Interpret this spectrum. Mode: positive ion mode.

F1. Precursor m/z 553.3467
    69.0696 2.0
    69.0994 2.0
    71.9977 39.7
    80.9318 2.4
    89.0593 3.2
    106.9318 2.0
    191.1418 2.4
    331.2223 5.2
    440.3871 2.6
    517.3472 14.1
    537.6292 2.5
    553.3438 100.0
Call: Ion formula C29H54KO7+; adduct and structure open. This ion alone may not settle the call. Retention 12.0 min.

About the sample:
Listed for the study as a whole: environmental samples, Synechococcus
MS platform: Q Exactive Plus
Preparation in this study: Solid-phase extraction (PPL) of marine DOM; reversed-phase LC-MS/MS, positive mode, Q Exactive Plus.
Method: positive mode MS2, Q Exactive Plus
Material: algal extract
Dataset: DOM Inter-Laboratory-LCMS-2021-Lab030
MassIVE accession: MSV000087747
